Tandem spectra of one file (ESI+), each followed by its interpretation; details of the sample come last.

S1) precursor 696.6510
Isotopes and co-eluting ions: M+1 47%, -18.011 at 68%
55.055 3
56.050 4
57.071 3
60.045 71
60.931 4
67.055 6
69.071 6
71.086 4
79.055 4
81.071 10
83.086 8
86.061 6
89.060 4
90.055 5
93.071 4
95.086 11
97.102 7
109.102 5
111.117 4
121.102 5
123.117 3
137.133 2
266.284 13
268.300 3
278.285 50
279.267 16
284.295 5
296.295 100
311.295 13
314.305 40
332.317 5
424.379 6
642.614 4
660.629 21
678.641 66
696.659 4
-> Ion C43H86NO5+, likely [M+H]+ of C43H85NO5; structure open. Likely class: Sphingolipids. Observed at 720 s.

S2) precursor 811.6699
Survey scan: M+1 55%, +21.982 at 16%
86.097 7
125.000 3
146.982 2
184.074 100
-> Main product ions: 184.074 C5H15NO4P+, 86.097 C5H12N+. Likely the lipid SM 42:3;O2 (C47H91N2O6P, [M+H]+). Observed at 721 s.

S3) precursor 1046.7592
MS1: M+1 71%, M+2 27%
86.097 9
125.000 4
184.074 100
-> Likely the lipid PC 56:12 (C64H104NO8P, [M+H]+). Observed at 725 s.

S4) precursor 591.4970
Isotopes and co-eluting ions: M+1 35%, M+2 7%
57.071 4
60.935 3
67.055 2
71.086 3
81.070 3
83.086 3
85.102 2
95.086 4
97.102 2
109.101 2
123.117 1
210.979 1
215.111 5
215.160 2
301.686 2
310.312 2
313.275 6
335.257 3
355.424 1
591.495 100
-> Main product ions: 313.275 C19H37O3+, 95.086 C7H11+, 81.070 C6H9+, 57.071 C4H9+. Ion C35H68NaO5+, likely [M+Na]+ of C35H68O5; structure open. Likely class: Glycerolipids. Observed at 716 s.

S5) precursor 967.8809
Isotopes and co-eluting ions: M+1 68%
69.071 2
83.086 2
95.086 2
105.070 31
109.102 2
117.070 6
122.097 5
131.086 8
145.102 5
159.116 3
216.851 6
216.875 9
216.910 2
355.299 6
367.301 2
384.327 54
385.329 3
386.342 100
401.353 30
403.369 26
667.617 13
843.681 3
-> Fragments with one fitting formula: 131.086 C10H11+, 117.070 C9H9+, 105.070 C8H9+. Observed at 724 s.

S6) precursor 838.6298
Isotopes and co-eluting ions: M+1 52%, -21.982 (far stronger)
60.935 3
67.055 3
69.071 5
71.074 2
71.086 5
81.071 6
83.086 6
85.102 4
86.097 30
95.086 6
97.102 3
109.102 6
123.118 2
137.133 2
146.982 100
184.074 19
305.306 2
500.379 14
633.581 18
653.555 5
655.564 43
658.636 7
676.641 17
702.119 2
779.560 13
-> Likely the lipid PC 38:1 (C46H90NO8P, [M+Na]+). Another ion of the same compound would help confirm this. Observed at 722 s.

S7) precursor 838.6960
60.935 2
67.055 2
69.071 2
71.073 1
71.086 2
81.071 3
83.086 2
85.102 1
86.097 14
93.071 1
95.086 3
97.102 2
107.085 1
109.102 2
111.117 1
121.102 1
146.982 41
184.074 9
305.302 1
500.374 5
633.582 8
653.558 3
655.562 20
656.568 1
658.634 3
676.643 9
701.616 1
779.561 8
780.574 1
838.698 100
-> Fragments with one fitting formula: 95.086 C7H11+, 86.097 C5H12N+, 81.071 C6H9+. The spectrum may be mixed. Observed at 724 s.

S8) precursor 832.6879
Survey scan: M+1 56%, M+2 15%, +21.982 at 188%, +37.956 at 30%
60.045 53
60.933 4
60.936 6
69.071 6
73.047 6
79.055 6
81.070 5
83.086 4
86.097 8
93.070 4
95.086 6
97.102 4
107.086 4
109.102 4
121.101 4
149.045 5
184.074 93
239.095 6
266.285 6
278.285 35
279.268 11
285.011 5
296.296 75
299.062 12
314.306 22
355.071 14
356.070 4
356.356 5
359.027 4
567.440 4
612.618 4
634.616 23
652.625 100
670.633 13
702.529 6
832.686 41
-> Precursor loses C6H12O6 to 652.625. Fragments with one fitting formula: 95.086 C7H11+, 86.097 C5H12N+, 60.045 C2H6NO+. Observed at 722 s.

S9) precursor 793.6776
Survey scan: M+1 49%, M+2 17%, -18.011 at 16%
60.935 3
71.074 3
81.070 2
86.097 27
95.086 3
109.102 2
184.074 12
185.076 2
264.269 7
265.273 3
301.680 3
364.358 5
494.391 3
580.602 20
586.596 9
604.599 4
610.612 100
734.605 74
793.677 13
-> Precursor loses C3H9N to 734.605. Fragments with one fitting formula: 86.097 C5H12N+. Observed at 729 s.

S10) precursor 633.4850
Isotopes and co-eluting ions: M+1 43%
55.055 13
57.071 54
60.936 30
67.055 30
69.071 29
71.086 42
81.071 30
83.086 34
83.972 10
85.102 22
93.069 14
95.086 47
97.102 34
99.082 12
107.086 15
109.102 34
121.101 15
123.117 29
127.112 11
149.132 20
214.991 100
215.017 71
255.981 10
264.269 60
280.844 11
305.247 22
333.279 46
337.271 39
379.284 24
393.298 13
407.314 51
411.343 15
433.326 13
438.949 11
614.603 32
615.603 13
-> Ion formula C37H70KO5+; adduct and structure open. Likely class: Glycerolipids. Another ion of the same compound would help confirm this. Observed at 718 s.

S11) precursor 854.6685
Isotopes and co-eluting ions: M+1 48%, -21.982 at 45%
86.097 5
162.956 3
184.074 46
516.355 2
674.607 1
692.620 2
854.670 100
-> Ion formula probably C49H93NO8P+. A better scan would help confirm this. Observed at 721 s.

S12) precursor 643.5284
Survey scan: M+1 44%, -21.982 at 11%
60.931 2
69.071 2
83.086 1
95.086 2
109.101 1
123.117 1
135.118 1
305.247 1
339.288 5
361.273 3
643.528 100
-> Ion formula probably C39H72NaO5+. Observed at 714 s.

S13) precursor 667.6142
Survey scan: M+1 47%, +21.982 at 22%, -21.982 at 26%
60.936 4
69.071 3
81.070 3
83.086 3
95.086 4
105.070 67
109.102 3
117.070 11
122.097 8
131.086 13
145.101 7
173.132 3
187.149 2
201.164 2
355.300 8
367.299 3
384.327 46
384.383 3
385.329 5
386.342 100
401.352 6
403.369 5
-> Ion C44H79N2O2+, likely [M+H]+ of C44H78N2O2; structure open. Observed at 726 s.
Possible structures for C44H78N2O2 [M+H]+ (probability): CCCCCCCCC=CCCCCCCCC(=O)NCc1cccc(CNC(=O)CCCCCCCCCCCCCCCCC)c1 (in silico), p=0.11 | CCCCCCCCC=CCCCCCCCC(=O)NCc1ccc(CNC(=O)CCCCCCCCCCCCCCCCC)cc1 (in silico), p=0.06 | something else, p=0.83

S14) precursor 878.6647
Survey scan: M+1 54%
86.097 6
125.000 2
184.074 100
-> Ion formula probably C51H93NO8P+. Observed at 717 s.

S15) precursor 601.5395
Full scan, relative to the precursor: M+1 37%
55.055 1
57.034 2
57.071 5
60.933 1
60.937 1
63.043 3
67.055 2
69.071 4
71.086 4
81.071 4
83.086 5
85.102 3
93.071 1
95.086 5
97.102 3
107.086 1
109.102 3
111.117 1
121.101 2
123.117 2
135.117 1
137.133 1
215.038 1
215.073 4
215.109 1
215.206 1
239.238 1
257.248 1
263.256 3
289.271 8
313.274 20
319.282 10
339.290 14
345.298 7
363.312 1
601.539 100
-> Fragments with one fitting formula: 95.086 C7H11+, 83.086 C6H11+, 57.071 C4H9+. Observed at 717 s.

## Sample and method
Species: Danio rerio
MS platform: Thermo Q Exactive HF-X Orbitrap
This injection: time: 4 weeks; method: reversed phase C18, positive/negative switching, lipidomics; genotype: wild type; material: muscle; chromatography: Reversed phase; ACQUITY UPLC BEH C18 (100 x 2.1mm,1.7um)
Data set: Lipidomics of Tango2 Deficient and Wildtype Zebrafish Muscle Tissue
